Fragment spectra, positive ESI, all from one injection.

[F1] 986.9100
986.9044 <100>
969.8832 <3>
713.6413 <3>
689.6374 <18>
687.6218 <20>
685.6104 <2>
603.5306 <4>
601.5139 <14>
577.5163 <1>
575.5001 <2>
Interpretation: Ion formula C63H120NO6+; adduct and structure open. This scan alone may not settle the call. Eluted at 11.3 min.

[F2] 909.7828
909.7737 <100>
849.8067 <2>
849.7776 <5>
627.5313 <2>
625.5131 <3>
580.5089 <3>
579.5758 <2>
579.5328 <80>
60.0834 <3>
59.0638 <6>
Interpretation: Ion formula probably C57H106NaO6+. Eluted at 10.9 min.
Peak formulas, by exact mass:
625.5131: C39H70NaO4+

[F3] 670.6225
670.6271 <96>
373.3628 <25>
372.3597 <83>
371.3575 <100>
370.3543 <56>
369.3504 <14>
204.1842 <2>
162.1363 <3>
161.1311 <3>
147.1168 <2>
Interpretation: Formula candidates: C43H80N3O2+ 0.42. Eluted at 10.7 min.

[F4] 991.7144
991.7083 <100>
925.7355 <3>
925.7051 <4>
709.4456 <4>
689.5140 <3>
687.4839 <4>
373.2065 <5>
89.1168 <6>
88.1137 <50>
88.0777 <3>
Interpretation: Ion formula C63H100KO6+; adduct and structure open. Another ion of the same compound would help confirm this. Eluted at 10.1 min.

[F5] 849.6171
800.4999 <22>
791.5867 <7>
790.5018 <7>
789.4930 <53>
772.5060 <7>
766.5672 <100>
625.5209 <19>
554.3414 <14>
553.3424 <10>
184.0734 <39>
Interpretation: Ion formula probably C49H87NO8P+. Eluted at 6.4 min.

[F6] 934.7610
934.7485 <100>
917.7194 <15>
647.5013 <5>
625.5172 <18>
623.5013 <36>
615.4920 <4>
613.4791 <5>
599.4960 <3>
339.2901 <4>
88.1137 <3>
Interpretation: Ion formula probably C54H105NNaO9+. Another ion of the same compound would help confirm this. Eluted at 9.5 min.
Peak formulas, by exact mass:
615.4920: C37H68NaO5+
339.2901: C21H39O3+

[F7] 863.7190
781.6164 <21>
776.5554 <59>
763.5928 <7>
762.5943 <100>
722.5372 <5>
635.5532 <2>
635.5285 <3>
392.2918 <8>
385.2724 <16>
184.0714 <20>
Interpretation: Ion formula probably C48H100N2O8P+. Eluted at 7.1 min.

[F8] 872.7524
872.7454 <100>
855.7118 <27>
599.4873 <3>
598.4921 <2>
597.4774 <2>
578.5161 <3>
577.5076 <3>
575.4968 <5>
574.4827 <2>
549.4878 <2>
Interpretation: Ion formula probably C55H100NO6+. The selected precursor is its M+2 isotope peak. Eluted at 9.8 min.

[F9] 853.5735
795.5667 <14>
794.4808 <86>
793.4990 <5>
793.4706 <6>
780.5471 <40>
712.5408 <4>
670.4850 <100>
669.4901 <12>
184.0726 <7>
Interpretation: Ion formula probably C51H82O8P+. Another ion of the same compound would help confirm this. Eluted at 5.7 min.
Peak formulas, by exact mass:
795.5667: C49H80O6P+ (C2H2O2 lost)
780.5471: C48H77O6P+•

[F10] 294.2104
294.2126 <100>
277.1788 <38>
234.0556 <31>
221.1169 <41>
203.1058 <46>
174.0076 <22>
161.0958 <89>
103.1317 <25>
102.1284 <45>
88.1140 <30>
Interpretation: Low-mass fragments fit 102.1284 C6H16N+. Eluted at 17.0 min.

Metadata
Organism or sample type: Homo sapiens
Treatment: rest
Method: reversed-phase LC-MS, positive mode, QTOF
Clinical group: scleroderma, low risk of PAH
Material: plasma
Dataset: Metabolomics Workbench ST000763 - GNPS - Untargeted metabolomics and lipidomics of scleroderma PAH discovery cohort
